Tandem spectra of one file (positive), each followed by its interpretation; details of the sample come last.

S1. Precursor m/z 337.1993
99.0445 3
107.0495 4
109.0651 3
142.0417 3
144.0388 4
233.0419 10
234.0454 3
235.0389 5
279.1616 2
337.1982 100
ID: Small ions: 109.0651 C7H9O+, 107.0495 C7H7O+, 99.0445 C5H7O2+. Elutes at 3.3 min.

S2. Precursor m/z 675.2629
81.0349 4
125.0599 5 C7H9O2+
137.0596 14 C8H9O2+
151.0390 100 C8H7O3+
152.0423 9
163.0754 6 C10H11O2+
165.0933 4
169.0502 12 C8H9O4+
181.0495 9 C9H9O4+
313.0912 8 C14H17O8+
ID: [M+H]+ of C34H42O14; a weak lead is COc1cc(CC(CO)C(CO)Cc2ccc(OC3OC(COC(=O)c4ccc(O)c(OC)c4)C(O)C(O)C3O)c(OC)c2)ccc1O or something close to it. Likely class: Lignan glycosides. (p = 0.52). Elutes at 3.2 min.
Possible structures for C34H42O14 [M+H]+ (probability): COc1cc(CC(CO)C(CO)Cc2ccc(OC3OC(COC(=O)c4ccc(O)c(OC)c4)C(O)C(O)C3O)c(OC)c2)ccc1O (0.41) | other (0.59)

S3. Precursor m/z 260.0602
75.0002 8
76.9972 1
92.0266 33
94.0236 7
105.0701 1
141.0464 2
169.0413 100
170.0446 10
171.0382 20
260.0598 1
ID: Formula candidates: C12H16Cl2NO+, score 0.36. Elutes at 3.3 min.

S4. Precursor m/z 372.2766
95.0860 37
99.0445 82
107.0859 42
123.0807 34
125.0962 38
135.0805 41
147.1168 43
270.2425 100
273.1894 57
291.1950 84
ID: Small ions: 147.1168 C11H15+, 135.0805 C9H11O+, 125.0962 C8H13O+, 123.0807 C8H11O+, 107.0859 C8H11+, 99.0445 C5H7O2+, 95.0860 C7H11+. Elutes at 3.2 min.

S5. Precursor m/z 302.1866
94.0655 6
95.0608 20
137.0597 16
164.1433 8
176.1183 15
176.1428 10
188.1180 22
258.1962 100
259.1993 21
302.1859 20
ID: Precursor loses CO2 to 258.1962. Formula candidates: C17H24N3O2+, score 0.79. Top candidate: [M+H]+ of C17H23N3O2. Assuming C17H24N3O2+: assigned ions: 258.1962 C16H24N3+, 188.1180 C11H14N3+, 176.1428 C12H18N+, 176.1183 C10H14N3+, 164.1433 C11H18N+, 137.0597 C8H9O2+, 95.0608 C5H7N2+, 94.0655 C6H8N+. Elutes at 3.3 min.

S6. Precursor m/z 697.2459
79.0548 2 C6H7+
81.0341 3 C5H5O+
89.0602 2 C4H9O2+
95.0496 2 C6H7O+
137.0611 1
151.0407 2
181.0494 11 C9H9O4+
184.0736 3 C9H12O4+•
233.0807 2 C13H13O4+
697.2461 100 precursor
ID: [M+Na]+ of C34H42O14; a weak lead is COc1cc(CC(CO)C(CO)Cc2ccc(OC3OC(COC(=O)c4ccc(O)c(OC)c4)C(O)C(O)C3O)c(OC)c2)ccc1O or something close to it. Another ion of the same compound would help confirm this. (p = 0.52). Elutes at 3.2 min.

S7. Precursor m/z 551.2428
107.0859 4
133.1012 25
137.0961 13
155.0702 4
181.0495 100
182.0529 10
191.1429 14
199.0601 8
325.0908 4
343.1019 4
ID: Small ions: 137.0961 C9H13O+, 133.1012 C10H13+. Elutes at 3.2 min.

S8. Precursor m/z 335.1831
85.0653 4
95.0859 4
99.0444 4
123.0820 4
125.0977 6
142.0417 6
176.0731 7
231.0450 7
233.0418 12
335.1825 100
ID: Best ion formula, uncertain: C17H28NaO5+. Another ion of the same compound would help confirm this. Elutes at 3.4 min.

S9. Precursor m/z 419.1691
167.0702 53 C9H11O3+
173.0596 19 C11H9O2+
205.0858 30 C12H13O3+
217.0858 26 C13H13O3+
247.0964 13 C14H15O4+
315.0858 57 C17H15O6+
316.0894 13
330.1094 100 C18H18O6+•
331.1133 27
383.1487 16 C22H23O6+ loss of 2 H2O
ID: Likely syringaresinol, COc1cc(C2OCC3C(c4cc(OC)c(O)c(OC)c4)OCC23)cc(OC)c1O or a close isomer (C22H26O8, [M+H]+). (p = 0.80). Elutes at 3.3 min.
Possible structures for C22H26O8 [M+H]+ (probability): syringaresinol, COc1cc(C2OCC3C(c4cc(OC)c(O)c(OC)c4)OCC23)cc(OC)c1O (0.33) | other (0.67)

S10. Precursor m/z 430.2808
99.0445 100 C5H7O2+
107.0859 35 C8H11+
109.0650 53 C7H9O+
123.0806 50 C8H11O+
125.0963 50 C8H13O+
127.0753 39 C7H11O2+
165.0909 50 C10H13O2+
183.1017 58 C10H15O3+
349.2004 45 C20H29O5+ loss of C2H11NO2
367.2111 34 C20H31O6+ loss of C2H9NO
ID: Composition C22H40NO7+; not identified further. This scan alone may not settle the call. (p = 0.93). Elutes at 3.3 min.

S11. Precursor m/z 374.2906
107.0858 26 C8H11+
125.0962 26 C8H13O+
127.1118 24 C8H15O+
155.1066 30 C9H15O2+
193.1586 49 C13H21O+
211.1691 93 C13H23O2+
275.2003 25 C18H27O2+ loss of C2H13NO3
293.2106 64 C18H29O3+ loss of C2H11NO2
311.2212 100 C18H31O4+ loss of C2H9NO
312.2247 25
ID: Ion C20H40NO5+, likely [M+NH4]+ of C20H36O5; structure open. This scan alone may not settle the call. (p = 0.80). Elutes at 3.3 min.

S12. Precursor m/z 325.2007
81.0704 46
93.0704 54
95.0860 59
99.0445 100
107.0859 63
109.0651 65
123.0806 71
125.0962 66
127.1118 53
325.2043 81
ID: Small ions: 127.1118 C8H15O+, 125.0962 C8H13O+, 123.0806 C8H11O+, 109.0651 C7H9O+, 107.0859 C8H11+, 99.0445 C5H7O2+, 95.0860 C7H11+, 93.0704 C7H9+, 81.0704 C6H9+. Elutes at 3.4 min.

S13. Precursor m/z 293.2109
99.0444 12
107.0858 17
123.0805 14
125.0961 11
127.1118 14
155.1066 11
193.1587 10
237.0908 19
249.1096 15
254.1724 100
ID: Composition C18H29O3+; not identified further. Some main peaks are unassigned, so the spectrum may be mixed. Elutes at 3.3 min.

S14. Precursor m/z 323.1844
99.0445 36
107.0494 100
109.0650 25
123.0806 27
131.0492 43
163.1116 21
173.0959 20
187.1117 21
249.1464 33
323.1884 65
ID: Small ions: 163.1116 C11H15O+, 123.0806 C8H11O+, 109.0650 C7H9O+, 107.0494 C7H7O+, 99.0445 C5H7O2+. Formula candidates: C18H27O5+, score 0.15. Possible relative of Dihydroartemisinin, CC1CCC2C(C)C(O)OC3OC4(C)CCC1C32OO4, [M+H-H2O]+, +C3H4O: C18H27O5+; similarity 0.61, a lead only. Elutes at 3.3 min.

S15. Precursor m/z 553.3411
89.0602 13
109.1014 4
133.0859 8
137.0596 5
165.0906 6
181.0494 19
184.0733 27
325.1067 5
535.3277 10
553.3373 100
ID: Small ions: 133.0859 C6H13O3+, 109.1014 C8H13+, 89.0602 C4H9O2+. Often a marker: 133.0859 (polyethylene glycol unit), 89.0602 (polyethylene glycol unit); isomers are possible. Elutes at 3.3 min.

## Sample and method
Organism or sample type: Homo sapiens
MS platform: Q Exactive
Preparation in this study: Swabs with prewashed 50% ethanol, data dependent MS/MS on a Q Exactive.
Extract: 50% ethanol swab
Material: skin or object surface swab
Data set: MS Group 4 Person 4.1 through 4.4
